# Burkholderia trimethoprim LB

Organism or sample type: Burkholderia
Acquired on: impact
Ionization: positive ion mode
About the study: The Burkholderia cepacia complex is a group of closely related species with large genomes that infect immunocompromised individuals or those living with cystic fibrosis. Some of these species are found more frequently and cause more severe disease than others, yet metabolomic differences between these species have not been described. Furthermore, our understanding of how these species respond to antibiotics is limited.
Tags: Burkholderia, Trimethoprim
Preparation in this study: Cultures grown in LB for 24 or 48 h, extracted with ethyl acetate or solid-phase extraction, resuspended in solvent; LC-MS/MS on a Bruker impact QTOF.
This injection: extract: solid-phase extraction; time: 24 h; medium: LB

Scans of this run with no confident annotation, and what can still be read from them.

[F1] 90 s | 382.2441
70.0649	94	C4H8N+
86.0963	24	C5H12N+
110.0710	100	C5H8N3+
127.0864	24	C6H11N2O+
183.1489	25
197.1283	29	C10H17N2O2+
215.1389	93	C10H19N2O3+
251.1508	27	C12H19N4O2+
286.1763	34	C13H24N3O4+
382.2447	42	C18H32N5O4+ precursor
Interpretation: [M+H]+ of C18H31N5O4; a weak lead is CCC(C)C(NC(=O)C(Cc1cnc[nH]1)NC(=O)C(N)CC(C)C)C(=O)O or something close to it. Class: Polypeptides.

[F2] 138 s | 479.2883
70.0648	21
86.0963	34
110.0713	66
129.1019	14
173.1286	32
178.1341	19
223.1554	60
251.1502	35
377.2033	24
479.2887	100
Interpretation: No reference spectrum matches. No formula scored well. Small ions: 86.0963 C5H12N+, 70.0648 C4H8N+.

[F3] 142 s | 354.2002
70.0648	70	C4H8N+
84.0806	30	C5H10N+
86.0599	28	C4H8NO+
110.0711	34	C5H8N3+
116.0705	100	C5H10NO2+
131.0815	31	C5H11N2O2+
231.1241	19
283.1513	24	C13H24NaO5+
345.1942	27
354.2000	37	C15H29N3NaO5+ precursor
Interpretation: C15H29N3NaO5+; most likely C15H29N3O5 as [M+Na]+. No structure assigned. Another ion of the same compound would help confirm this.

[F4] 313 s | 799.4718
70.0649	18	C4H8N+
147.0765	13	C5H11N2O3+
169.1338	17	C9H17N2O+
219.1494	16	C13H19N2O+
226.1184	17	C10H16N3O3+
244.1292	100
245.1315	18
247.1440	22	C14H19N2O2+
391.1985	12
799.4694	84	C40H63N8O9+ precursor
Interpretation: C40H63N8O9+; most likely C40H62N8O9 as [M+H]+. No structure assigned. Class: Carboxylic acids and derivatives.

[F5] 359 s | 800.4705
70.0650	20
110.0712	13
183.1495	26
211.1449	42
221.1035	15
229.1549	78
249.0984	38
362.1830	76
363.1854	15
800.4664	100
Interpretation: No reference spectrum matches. No formula scored well. Small ions: 70.0650 C4H8N+.

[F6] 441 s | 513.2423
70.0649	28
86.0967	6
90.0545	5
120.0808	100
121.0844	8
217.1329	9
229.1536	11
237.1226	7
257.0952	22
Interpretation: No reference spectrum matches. No formula scored well. Small ions: 90.0545 C3H8NO2+, 86.0967 C5H12N+, 70.0649 C4H8N+.

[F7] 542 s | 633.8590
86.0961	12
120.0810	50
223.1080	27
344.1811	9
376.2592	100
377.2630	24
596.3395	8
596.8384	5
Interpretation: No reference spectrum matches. No formula scored well. Small ions: 86.0961 C5H12N+.
